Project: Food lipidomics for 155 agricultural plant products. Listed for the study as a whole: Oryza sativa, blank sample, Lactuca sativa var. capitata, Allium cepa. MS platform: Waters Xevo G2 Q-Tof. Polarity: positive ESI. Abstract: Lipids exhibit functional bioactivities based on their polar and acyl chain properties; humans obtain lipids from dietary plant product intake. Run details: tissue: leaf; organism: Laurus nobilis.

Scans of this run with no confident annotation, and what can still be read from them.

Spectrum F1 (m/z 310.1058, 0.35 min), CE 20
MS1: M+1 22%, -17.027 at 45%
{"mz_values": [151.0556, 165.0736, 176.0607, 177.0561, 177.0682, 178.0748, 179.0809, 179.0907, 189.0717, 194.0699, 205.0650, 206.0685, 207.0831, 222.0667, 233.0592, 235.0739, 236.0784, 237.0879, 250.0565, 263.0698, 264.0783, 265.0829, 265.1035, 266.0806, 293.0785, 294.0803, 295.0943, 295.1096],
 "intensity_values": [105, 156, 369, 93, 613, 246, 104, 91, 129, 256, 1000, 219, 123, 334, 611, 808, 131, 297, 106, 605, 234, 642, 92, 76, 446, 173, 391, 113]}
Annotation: Tentative composition C18H16NO4+. This scan alone may not settle the call.

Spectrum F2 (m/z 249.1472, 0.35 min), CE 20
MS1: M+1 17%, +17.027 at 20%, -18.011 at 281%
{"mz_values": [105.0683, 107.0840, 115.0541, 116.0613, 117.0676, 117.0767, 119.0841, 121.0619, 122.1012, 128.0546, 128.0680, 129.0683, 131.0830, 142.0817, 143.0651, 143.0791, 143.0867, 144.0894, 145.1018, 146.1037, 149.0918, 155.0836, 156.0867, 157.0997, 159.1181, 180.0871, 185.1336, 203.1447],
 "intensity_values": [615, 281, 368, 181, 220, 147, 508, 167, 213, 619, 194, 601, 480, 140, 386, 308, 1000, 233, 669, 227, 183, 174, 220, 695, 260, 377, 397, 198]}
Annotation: Composition C15H21O3+; not identified further. This scan alone may not settle the call. Some main peaks are unassigned, so the spectrum may be mixed.

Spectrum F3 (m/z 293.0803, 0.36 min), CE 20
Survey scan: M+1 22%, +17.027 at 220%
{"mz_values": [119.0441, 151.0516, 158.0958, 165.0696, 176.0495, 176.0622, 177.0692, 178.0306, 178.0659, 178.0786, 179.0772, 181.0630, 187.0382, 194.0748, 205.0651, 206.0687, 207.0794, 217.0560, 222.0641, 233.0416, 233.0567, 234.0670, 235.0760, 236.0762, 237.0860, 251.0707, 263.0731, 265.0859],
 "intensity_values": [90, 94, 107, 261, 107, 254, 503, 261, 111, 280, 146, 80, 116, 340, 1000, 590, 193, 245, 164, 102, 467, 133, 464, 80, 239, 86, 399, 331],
 "assignment": ["", "", "", "C13H9+", "", "C14H8+•", "C14H9+", "", "", "C14H10+•", "", "", "C11H7O3+", "", "C15H9O+ (loss of C3H4O3)", "", "C15H11O+ (loss of C3H2O3)", "", "", "", "", "C16H10O2+•", "C16H11O2+ (loss of C2H2O2)", "", "", "C16H11O3+ (loss of C2H2O)", "", "C17H13O3+ (loss of CO)"]}
Annotation: Tentative composition C18H13O4+.

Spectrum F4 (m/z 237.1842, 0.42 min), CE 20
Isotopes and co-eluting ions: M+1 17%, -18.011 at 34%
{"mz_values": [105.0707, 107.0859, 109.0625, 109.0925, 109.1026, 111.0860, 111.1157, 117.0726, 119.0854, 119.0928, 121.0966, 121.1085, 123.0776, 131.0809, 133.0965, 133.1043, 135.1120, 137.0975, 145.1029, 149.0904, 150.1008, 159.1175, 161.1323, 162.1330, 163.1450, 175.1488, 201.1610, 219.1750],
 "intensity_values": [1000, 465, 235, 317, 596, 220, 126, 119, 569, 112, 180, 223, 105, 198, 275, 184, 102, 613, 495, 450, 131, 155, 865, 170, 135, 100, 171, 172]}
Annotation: Composition C15H25O2+; not identified further.

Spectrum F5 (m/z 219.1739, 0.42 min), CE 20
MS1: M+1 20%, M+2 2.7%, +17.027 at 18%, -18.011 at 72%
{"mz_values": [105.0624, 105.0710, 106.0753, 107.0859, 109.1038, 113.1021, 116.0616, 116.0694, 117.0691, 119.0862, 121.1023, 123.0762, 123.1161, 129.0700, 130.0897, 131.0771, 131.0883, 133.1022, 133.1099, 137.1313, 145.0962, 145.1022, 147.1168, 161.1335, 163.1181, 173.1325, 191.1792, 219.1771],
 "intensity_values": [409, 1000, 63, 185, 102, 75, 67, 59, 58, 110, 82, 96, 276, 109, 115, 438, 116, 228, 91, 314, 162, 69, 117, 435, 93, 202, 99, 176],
 "assignment": ["", "C8H9+", "", "C8H11+", "", "", "", "", "C9H9+", "C9H11+", "", "", "", "", "", "", "", "", "", "", "", "C11H13+ (loss of C4H10O)", "C11H15+ (loss of C4H8O)", "C12H17+ (loss of C3H6O)", "", "C13H17+ (loss of C2H6O)", "C14H23+ (loss of CO)", ""]}
Annotation: Tentative composition C15H23O+.
Structure candidates for C15H22O [M+H]+, most likely first: 5% Buddledin C, C=C1CCC=C(C)C(=O)CC2C1CC2(C)C; 4% beta-Vetivone, CC1=CC(=O)CC(C)C12CCC(=C(C)C)C2; 4% Germacrone, CC1=CCC(=C(C)C)C(=O)CC(C)=CCC1; 87% none of these

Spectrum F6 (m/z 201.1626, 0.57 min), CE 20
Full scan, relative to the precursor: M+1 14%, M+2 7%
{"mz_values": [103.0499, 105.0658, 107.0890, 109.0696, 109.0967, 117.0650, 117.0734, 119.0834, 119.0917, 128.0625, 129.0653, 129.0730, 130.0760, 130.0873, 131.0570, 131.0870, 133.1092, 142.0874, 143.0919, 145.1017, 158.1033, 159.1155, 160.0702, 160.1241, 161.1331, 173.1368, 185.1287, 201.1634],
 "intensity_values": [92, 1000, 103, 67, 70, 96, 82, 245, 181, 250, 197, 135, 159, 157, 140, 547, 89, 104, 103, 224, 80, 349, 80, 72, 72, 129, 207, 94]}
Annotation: Tentative composition C15H21+. Some main peaks are unassigned, so the spectrum may be mixed.

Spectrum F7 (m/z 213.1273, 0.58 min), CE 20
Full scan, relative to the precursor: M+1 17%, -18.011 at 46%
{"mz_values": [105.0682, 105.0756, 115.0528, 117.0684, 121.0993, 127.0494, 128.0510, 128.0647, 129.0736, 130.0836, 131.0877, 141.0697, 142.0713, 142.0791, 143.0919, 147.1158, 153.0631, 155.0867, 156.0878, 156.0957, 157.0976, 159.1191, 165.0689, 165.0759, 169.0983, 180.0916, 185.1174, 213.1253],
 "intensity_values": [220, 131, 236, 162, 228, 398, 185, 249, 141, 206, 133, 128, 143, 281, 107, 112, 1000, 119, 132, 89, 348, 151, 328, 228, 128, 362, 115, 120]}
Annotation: Composition C15H17O+; not identified further. This scan alone may not settle the call. Some main peaks are unassigned, so the spectrum may be mixed.

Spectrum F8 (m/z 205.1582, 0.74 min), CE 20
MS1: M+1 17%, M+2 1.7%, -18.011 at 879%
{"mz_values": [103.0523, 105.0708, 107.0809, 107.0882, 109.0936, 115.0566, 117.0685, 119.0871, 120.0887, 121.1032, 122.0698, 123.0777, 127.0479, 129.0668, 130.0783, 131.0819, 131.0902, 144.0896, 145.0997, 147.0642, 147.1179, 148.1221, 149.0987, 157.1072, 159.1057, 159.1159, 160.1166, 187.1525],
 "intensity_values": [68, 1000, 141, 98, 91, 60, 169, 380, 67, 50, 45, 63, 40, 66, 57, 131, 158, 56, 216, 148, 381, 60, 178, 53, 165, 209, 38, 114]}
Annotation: Composition C14H21O+; not identified further. Another ion of the same compound would help confirm this.

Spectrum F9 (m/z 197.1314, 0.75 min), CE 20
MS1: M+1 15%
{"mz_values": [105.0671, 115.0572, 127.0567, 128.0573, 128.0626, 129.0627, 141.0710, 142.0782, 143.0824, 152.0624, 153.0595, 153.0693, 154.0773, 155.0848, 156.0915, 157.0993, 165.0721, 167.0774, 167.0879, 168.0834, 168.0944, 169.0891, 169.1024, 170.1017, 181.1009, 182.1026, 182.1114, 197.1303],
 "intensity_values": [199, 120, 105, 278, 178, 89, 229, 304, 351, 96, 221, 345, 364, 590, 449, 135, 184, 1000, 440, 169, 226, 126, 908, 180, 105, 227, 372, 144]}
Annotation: Composition C15H17+; not identified further. This scan alone may not settle the call. Some main peaks are unassigned, so the spectrum may be mixed.

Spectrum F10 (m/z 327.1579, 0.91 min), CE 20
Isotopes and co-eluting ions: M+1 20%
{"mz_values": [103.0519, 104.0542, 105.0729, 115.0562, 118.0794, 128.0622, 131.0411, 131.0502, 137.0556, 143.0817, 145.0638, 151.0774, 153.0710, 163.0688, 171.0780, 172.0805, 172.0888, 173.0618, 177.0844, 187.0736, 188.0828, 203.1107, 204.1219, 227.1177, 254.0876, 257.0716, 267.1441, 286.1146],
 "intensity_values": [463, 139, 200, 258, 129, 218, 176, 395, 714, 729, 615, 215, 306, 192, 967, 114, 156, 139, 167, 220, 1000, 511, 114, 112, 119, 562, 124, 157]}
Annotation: Ion C20H23O4+, likely [M+H]+ of C20H22O4; structure open. Some main peaks are unassigned, so the spectrum may be mixed.

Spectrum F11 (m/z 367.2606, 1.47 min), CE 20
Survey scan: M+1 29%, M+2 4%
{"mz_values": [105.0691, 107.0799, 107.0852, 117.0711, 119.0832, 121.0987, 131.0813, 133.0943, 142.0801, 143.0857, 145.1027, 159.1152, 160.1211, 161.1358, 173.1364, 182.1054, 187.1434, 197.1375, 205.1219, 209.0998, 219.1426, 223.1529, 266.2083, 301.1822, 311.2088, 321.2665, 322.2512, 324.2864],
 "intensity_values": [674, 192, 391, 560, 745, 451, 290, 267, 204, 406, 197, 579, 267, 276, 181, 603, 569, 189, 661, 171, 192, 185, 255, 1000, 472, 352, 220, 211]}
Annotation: Tentative composition C25H35O2+. Some main peaks are unassigned, so the spectrum may be mixed.

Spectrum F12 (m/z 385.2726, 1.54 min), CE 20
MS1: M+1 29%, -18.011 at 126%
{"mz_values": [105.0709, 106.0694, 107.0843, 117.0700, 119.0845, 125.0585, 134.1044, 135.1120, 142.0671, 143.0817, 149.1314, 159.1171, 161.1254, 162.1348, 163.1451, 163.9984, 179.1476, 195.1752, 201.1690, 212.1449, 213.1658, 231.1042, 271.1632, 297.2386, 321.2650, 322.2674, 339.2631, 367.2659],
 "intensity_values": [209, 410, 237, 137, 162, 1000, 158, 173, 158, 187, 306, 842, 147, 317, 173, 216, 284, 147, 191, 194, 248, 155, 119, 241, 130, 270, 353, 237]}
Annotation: Tentative composition C25H37O3+.

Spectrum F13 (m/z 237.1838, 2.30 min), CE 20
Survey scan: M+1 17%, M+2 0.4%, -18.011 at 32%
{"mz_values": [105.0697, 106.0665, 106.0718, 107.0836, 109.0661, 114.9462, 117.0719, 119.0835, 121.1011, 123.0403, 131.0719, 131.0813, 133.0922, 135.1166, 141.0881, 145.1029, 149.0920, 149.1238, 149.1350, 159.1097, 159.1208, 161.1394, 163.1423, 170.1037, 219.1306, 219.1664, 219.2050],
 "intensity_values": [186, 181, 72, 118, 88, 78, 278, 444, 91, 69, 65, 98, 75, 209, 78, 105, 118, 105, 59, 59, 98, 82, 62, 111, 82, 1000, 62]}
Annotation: Composition C15H25O2+; not identified further. Some main peaks are unassigned, so the spectrum may be mixed.

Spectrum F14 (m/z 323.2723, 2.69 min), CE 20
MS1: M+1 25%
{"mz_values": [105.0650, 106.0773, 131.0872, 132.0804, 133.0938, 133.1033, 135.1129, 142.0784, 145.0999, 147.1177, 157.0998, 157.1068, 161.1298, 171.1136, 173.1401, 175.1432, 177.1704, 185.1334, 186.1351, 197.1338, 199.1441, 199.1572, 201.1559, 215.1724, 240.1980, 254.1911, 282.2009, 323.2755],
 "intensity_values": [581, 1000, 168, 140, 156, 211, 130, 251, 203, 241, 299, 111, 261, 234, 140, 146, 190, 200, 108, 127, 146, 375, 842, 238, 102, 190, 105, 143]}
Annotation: Tentative composition C24H35+. May be an in-source fragment. Some main peaks are unassigned, so the spectrum may be mixed.

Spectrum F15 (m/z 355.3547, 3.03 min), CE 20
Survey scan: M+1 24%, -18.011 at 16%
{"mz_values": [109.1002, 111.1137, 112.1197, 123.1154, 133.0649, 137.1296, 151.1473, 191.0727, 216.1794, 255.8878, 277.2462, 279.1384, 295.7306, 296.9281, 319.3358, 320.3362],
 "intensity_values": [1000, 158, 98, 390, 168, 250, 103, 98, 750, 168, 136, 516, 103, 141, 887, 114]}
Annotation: Tentative composition C23H47O2+.

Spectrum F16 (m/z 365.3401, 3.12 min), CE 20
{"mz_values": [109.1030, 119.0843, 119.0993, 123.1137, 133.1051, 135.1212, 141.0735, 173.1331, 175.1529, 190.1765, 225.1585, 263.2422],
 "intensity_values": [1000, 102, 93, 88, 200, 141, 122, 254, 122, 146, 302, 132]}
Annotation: Tentative composition C24H45O2+. Some main peaks are unassigned, so the spectrum may be mixed.

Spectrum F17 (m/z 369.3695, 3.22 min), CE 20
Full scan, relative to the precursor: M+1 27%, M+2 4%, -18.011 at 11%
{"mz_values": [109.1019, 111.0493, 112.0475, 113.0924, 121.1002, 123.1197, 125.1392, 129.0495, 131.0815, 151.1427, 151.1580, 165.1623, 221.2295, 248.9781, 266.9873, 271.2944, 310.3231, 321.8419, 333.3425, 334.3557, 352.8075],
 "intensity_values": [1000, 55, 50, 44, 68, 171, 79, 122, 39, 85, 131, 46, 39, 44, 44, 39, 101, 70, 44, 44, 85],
 "assignment": ["C8H13+", "", "", "", "", "", "", "", "", "", "", "", "", "", "", "", "", "", "", "", ""]}
Annotation: Tentative composition C24H49O2+.

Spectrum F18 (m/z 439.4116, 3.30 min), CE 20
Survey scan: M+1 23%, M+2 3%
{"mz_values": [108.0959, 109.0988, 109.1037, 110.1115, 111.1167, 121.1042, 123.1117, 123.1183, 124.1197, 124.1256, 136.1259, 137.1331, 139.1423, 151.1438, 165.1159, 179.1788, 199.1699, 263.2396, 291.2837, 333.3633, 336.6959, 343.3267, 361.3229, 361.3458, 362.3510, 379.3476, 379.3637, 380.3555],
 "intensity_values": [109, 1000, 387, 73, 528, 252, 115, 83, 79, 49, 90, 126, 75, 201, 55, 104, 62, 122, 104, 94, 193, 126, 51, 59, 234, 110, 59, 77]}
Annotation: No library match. No confident formula. Small ions: 137.1331 C10H17+, 111.1167 C8H15+.

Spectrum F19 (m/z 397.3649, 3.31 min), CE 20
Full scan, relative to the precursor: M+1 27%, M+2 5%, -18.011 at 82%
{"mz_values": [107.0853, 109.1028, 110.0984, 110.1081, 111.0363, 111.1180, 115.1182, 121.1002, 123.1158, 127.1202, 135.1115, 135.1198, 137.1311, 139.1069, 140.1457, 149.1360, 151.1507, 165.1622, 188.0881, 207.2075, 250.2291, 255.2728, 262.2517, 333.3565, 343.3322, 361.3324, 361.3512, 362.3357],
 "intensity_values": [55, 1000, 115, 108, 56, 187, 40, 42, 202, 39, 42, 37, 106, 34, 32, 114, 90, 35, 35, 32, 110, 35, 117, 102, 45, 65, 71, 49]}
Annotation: Tentative composition C25H49O3+. Some main peaks are unassigned, so the spectrum may be mixed.
